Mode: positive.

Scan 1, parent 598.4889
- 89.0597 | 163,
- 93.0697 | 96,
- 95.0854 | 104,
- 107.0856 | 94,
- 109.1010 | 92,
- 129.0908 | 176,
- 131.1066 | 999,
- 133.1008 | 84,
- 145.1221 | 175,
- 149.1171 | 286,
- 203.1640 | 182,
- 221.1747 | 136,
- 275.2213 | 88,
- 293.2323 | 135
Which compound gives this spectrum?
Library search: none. No confident formula. Small ions: 149.1171 C7H17O3+, 145.1221 C8H17O2+, 131.1066 C7H15O2+, 129.0908 C7H13O2+, 109.1010 C8H13+, 107.0856 C8H11+, 95.0854 C7H11+, 93.0697 C7H9+, 89.0597 C4H9O2+. Often a marker: 89.0597 (polyethylene glycol unit); isomers are possible. Observed at 666 s.

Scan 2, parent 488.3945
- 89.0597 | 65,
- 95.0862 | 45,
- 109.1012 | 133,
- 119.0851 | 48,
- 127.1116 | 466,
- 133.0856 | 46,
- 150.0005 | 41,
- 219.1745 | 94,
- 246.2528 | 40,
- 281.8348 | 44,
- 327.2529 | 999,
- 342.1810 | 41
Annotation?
Best ion formula, uncertain: C27H54NO6+. Observed at 750 s.
Peak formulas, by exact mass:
  m/z 95.0862 C7H11+
  m/z 109.1012 C8H13+
  m/z 119.0851 C9H11+
  m/z 127.1116 C8H15O+
  m/z 219.1745 C15H23O+
  m/z 327.2529 C19H35O4+ (C8H19NO2 lost)

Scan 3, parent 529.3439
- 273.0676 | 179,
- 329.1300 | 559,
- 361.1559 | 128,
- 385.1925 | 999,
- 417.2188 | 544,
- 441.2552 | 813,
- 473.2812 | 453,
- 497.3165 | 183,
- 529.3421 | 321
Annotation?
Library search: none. Candidate ion formulas, none certain: C32H50O4P+ (94% of fragment height). Under C32H50O4P+: peaks explained: 497.3165 C31H46O3P+, 473.2812 C28H42O4P+, 441.2552 C27H38O3P+, 417.2188 C24H34O4P+, 385.1925 C23H30O3P+, 361.1559 C20H26O4P+, 329.1300 C19H22O3P+, 273.0676 C15H14O3P+. Mass differences fit CH4O to 497.3165, C4H8 to 473.2812. Observed at 720 s.

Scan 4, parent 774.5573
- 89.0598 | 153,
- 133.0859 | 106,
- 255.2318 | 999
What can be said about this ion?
[M+NH4]+ of C38H76O14; a weak lead is CCCCCCCCCCCCCC(=O)OCCOCCOCCOCCOCCOCCOCCOCCOCCOCCOCCOCCO or something close to it. Estimated probability 0.69. Observed at 659 s.
Structure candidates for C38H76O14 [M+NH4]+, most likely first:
  69% CCCCCCCCCCCCCC(=O)OCCOCCOCCOCCOCCOCCOCCOCCOCCOCCOCCOCCO
  31% other
Peak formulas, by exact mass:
  m/z 89.0598 C4H9O2+
  m/z 255.2318 C16H31O2+

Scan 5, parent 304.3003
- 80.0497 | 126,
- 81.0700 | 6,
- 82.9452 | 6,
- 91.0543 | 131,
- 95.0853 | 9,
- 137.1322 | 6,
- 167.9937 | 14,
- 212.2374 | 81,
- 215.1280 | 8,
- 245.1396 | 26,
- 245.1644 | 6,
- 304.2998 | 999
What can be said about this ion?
[M]+ of C21H38N; a weak lead is Benzododecinium, CCCCCCCCCCCC[N+](C)(C)Cc1ccccc1 or something close to it. Estimated probability 0.67. Observed at 784 s.
Structure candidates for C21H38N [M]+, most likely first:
  67% Benzododecinium, CCCCCCCCCCCC[N+](C)(C)Cc1ccccc1
  6% Cetylpyridinium, CCCCCCCCCCCCCCCC[n+]1ccccc1
  27% other
Peak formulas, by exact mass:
  m/z 80.0497 C5H6N+
  m/z 81.0700 C6H9+
  m/z 91.0543 C7H7+
  m/z 95.0853 C7H11+
  m/z 137.1322 C10H17+ (C11H21N lost)
  m/z 212.2374 C14H30N+ (C7H8 lost)
  m/z 304.2998 C21H38N+ (precursor)

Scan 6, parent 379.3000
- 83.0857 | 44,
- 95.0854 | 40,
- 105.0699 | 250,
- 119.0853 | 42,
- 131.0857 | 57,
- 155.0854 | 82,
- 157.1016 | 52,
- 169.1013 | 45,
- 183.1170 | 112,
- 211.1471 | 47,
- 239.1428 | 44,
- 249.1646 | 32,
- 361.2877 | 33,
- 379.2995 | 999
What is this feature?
Ion formula C27H39O+; adduct and structure open. Class: Steroids and steroid derivatives. This scan alone may not settle the call. Estimated probability 0.93. Observed at 769 s.
Peak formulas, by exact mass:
  m/z 83.0857 C6H11+
  m/z 95.0854 C7H11+
  m/z 105.0699 C8H9+
  m/z 119.0853 C9H11+
  m/z 131.0857 C10H11+
  m/z 155.0854 C12H11+
  m/z 157.1016 C12H13+
  m/z 169.1013 C13H13+
  m/z 183.1170 C14H15+ (C13H24O lost)
  m/z 211.1471 C16H19+ (C11H20O lost)
  m/z 239.1428 C17H19O+ (C10H20 lost)
  m/z 249.1646 C19H21+ (C8H18O lost)
  m/z 361.2877 C27H37+ (H2O lost)
  m/z 379.2995 C27H39O+ (precursor)

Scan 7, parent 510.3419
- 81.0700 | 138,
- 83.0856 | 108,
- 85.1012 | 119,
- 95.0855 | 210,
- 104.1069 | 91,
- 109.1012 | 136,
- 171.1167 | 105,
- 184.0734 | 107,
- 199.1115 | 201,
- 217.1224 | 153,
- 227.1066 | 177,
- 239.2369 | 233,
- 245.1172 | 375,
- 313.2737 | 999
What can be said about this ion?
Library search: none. Candidate ion formulas, none certain: C28H48NO7+ (100% of fragment height). Under C28H48NO7+: fragment formulas: 313.2737 C19H37O3+, 245.1172 C15H17O3+, 239.2369 C16H31O+, 227.1066 C15H15O2+, 217.1224 C14H17O2+, 199.1115 C14H15O+, 171.1167 C13H15+, 109.1012 C8H13+, 104.1069 C5H14NO+, 95.0855 C7H11+, 85.1012 C6H13+, 83.0856 C6H11+, 81.0700 C6H9+. Observed at 630 s.

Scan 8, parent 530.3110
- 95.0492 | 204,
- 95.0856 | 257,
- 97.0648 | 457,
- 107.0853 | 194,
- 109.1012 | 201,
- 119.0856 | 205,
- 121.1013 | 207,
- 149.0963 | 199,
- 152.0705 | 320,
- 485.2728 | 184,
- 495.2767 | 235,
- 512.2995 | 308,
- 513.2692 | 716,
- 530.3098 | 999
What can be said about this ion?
Ion formula C30H44NO7+; adduct and structure open. Another ion of the same compound would help confirm this. Estimated probability 0.93. Observed at 563 s.
Peak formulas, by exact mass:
  m/z 95.0492 C6H7O+
  m/z 95.0856 C7H11+
  m/z 97.0648 C6H9O+
  m/z 107.0853 C8H11+
  m/z 109.1012 C8H13+
  m/z 119.0856 C9H11+
  m/z 149.0963 C10H13O+
  m/z 152.0705 C8H10NO2+
  m/z 512.2995 C30H42NO6+ (H2O lost)
  m/z 530.3098 C30H44NO7+ (precursor)

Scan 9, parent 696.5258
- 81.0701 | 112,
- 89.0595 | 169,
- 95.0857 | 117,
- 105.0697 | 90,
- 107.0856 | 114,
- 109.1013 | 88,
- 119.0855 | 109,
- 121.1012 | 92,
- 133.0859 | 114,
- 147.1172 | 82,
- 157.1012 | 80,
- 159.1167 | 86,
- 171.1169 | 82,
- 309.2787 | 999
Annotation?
[M+NH4]+ of C36H70O11; a weak lead is CCCCCCCCC=CCCCCCCCC(=O)OCCOCCOCCOCCOCCOCCOCCOCCOCCO or something close to it. Class: Fatty Acyls. This scan alone may not settle the call. Estimated probability 0.52. Observed at 688 s.
Structure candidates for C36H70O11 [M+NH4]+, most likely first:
  52% CCCCCCCCC=CCCCCCCCC(=O)OCCOCCOCCOCCOCCOCCOCCOCCOCCO
  48% other
Peak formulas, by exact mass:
  m/z 81.0701 C6H9+
  m/z 89.0595 C4H9O2+
  m/z 95.0857 C7H11+
  m/z 105.0697 C8H9+
  m/z 107.0856 C8H11+
  m/z 109.1013 C8H13+
  m/z 119.0855 C9H11+
  m/z 147.1172 C11H15+
  m/z 157.1012 C12H13+
  m/z 159.1167 C12H15+
  m/z 171.1169 C13H15+
  m/z 309.2787 C20H37O2+

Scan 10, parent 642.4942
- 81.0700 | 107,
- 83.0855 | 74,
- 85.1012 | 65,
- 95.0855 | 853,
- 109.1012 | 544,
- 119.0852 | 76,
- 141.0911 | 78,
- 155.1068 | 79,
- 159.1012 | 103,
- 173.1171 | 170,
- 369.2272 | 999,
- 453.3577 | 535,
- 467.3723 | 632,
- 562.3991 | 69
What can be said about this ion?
C36H68NO8+; most likely C36H64O8 as [M+NH4]+. No structure assigned. Class: Glycerolipids. Estimated probability 0.79. Observed at 741 s.
Peak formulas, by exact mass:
  m/z 81.0700 C6H9+
  m/z 83.0855 C6H11+
  m/z 85.1012 C6H13+
  m/z 95.0855 C7H11+
  m/z 109.1012 C8H13+
  m/z 119.0852 C9H11+
  m/z 141.0911 C8H13O2+
  m/z 155.1068 C9H15O2+
  m/z 159.1012 C8H15O3+
  m/z 173.1171 C9H17O3+
  m/z 369.2272 C20H33O6+
  m/z 453.3577 C27H49O5+ (C9H19NO3 lost)
  m/z 467.3723 C28H51O5+ (C8H17NO3 lost)

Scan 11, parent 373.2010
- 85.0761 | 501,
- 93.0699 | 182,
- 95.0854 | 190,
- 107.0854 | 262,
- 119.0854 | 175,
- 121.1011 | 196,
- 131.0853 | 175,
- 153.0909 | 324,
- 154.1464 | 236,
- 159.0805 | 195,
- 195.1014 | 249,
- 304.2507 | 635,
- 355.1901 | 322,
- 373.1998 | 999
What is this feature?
Ion formula C22H29O5+; adduct and structure open. Estimated probability 1.00. Observed at 515 s.
Peak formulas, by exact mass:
  m/z 93.0699 C7H9+
  m/z 95.0854 C7H11+
  m/z 107.0854 C8H11+
  m/z 119.0854 C9H11+
  m/z 131.0853 C10H11+
  m/z 153.0909 C9H13O2+
  m/z 159.0805 C11H11O+
  m/z 195.1014 C11H15O3+ (C11H14O2 lost)
  m/z 355.1901 C22H27O4+ (H2O lost)
  m/z 373.1998 C22H29O5+ (precursor)

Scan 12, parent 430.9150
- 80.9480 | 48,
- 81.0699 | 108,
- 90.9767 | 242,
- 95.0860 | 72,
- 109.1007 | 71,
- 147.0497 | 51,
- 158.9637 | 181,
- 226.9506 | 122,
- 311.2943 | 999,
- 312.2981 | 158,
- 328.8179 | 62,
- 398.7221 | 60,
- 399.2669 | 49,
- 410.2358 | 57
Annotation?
Reads as salt cluster ion (C6H6O12Na7+). This scan alone may not settle the call. Estimated probability 0.81. Observed at 786 s.

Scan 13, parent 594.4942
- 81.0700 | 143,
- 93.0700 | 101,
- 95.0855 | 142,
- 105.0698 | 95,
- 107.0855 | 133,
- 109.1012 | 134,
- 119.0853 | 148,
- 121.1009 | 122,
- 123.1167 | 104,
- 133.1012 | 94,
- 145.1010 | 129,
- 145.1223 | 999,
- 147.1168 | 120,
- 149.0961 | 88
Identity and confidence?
Best ion formula, uncertain: C32H68NO8+. Another ion of the same compound would help confirm this. Estimated probability 0.68. Observed at 705 s.
Peak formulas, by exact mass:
  m/z 81.0700 C6H9+
  m/z 93.0700 C7H9+
  m/z 95.0855 C7H11+
  m/z 105.0698 C8H9+
  m/z 107.0855 C8H11+
  m/z 109.1012 C8H13+
  m/z 119.0853 C9H11+
  m/z 123.1167 C9H15+
  m/z 145.1010 C11H13+
  m/z 145.1223 C8H17O2+
  m/z 147.1168 C11H15+
  m/z 149.0961 C10H13O+

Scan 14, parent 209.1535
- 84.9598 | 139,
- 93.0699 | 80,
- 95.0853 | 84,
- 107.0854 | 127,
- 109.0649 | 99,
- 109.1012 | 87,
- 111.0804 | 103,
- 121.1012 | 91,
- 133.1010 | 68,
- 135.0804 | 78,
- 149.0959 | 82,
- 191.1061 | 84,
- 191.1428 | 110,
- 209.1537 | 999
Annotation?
Ion formula C13H21O2+; adduct and structure open. Estimated probability 1.00. Observed at 819 s.
Peak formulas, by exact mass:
  m/z 93.0699 C7H9+ (C6H12O2 lost)
  m/z 95.0853 C7H11+ (C6H10O2 lost)
  m/z 107.0854 C8H11+ (C5H10O2 lost)
  m/z 109.0649 C7H9O+ (C6H12O lost)
  m/z 109.1012 C8H13+ (C5H8O2 lost)
  m/z 111.0804 C7H11O+ (C6H10O lost)
  m/z 135.0804 C9H11O+ (C4H10O lost)
  m/z 149.0959 C10H13O+ (C3H8O lost)
  m/z 191.1428 C13H19O+ (H2O lost)
  m/z 209.1537 C13H21O2+ (precursor)

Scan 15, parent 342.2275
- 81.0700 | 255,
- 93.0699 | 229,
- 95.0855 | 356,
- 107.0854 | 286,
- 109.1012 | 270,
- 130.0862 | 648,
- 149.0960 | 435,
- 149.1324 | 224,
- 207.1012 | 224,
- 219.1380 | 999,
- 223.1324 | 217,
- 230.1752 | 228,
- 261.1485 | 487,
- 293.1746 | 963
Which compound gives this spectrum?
Ion formula C18H32NO5+; adduct and structure open. Estimated probability 0.98. Observed at 571 s.
Peak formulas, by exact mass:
  m/z 81.0700 C6H9+
  m/z 93.0699 C7H9+
  m/z 95.0855 C7H11+
  m/z 107.0854 C8H11+
  m/z 109.1012 C8H13+
  m/z 130.0862 C6H12NO2+
  m/z 149.0960 C10H13O+ (C8H19NO4 lost)
  m/z 149.1324 C11H17+ (C7H15NO5 lost)
  m/z 223.1324 C13H19O3+ (C5H13NO2 lost)
  m/z 230.1752 C12H24NO3+ (C6H8O2 lost)
  m/z 261.1485 C16H21O3+ (C2H11NO2 lost)
  m/z 293.1746 C17H25O4+ (CH7NO lost)

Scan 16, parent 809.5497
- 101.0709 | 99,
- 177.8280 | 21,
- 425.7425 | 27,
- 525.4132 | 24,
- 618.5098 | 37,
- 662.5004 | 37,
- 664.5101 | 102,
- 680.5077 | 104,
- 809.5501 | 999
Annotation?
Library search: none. No confident formula. Mass differences fit C5H7NO3 to 680.5077. Small ions: 101.0709 C4H9N2O+. Observed at 761 s.

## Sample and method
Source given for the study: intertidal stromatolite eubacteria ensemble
Acquired on: Q Exactive
Extract: methanol (100%)
Material: pool water (dissolved organic matter)
Site: S8
Setting: stromatolite barrage pool
Method: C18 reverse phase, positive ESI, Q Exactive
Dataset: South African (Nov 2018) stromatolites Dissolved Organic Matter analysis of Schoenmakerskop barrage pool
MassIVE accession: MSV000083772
